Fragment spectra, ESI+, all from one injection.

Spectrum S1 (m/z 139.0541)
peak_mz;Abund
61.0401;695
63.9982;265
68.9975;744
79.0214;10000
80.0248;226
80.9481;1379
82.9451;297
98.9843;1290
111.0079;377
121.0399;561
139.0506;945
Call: Ranked ion formulas (unconfirmed): C3H11N2O2S+ 0.39. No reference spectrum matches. Retention 18 s.

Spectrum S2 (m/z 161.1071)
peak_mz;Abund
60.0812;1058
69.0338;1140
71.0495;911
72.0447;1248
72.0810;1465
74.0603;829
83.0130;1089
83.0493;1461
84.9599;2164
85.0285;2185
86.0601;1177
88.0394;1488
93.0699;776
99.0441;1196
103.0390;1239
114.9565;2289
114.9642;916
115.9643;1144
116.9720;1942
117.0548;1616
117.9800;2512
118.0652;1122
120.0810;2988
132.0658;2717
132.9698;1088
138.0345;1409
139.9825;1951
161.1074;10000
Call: By mass alone: 120.0810 C8H10N+, 118.0652 C8H8N+, 93.0699 C7H9+, 72.0810 C4H10N+, 60.0812 C3H10N+. No formula scored well. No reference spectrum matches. Retention 85 s.

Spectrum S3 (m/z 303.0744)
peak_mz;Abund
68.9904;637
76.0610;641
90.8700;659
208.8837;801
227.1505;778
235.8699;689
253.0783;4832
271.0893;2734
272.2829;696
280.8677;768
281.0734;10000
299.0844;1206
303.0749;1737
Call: The ion is C13H16KN2O4+. Another ion of the same compound would help confirm this. Much of the strong signal is not assigned to this ion. Retention 121 s.

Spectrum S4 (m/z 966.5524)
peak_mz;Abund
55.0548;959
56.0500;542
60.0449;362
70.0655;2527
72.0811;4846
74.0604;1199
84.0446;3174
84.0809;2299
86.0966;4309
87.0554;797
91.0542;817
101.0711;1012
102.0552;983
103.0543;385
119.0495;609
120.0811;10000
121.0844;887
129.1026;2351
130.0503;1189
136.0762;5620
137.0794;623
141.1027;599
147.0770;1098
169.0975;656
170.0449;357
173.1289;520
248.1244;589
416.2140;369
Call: By mass alone: 173.1289 C8H17N2O2+, 169.0975 C8H13N2O2+, 147.0770 C5H11N2O3+, 141.1027 C7H13N2O+, 136.0762 C8H10NO+, 130.0503 C5H8NO3+, 129.1026 C6H13N2O+, 120.0811 C8H10N+, 102.0552 C4H8NO2+, 101.0711 C4H9N2O+, 91.0542 C7H7+, 87.0554 C3H7N2O+, 86.0966 C5H12N+, 84.0809 C5H10N+, 84.0446 C4H6NO+, 74.0604 C3H8NO+, 72.0811 C4H10N+, 70.0655 C4H8N+, 56.0500 C3H6N+, 55.0548 C4H7+. No formula scored well. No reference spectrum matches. Retention 272 s.

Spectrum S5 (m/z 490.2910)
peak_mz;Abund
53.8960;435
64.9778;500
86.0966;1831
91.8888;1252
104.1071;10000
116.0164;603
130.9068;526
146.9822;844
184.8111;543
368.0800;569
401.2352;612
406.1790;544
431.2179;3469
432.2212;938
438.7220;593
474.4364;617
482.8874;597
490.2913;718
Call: Likely the lipid LPC 14:0 (C22H46NO7P, [M+Na]+). Another ion of the same compound would help confirm this. Retention 285 s.
Peaks: 490.2913 = precursor; 431.2179 = C19H37NaO7P+ (C3H9N lost); 146.9822 = C2H5NaO4P+; 104.1071 = C5H14NO+; 86.0966 = C5H12N+

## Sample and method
Source: Homo sapiens
Mass spectrometer: Q Exactive
Study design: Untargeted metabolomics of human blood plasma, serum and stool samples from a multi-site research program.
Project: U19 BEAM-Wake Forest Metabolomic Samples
Tags: Serum, Plasma, Fecal
Accession: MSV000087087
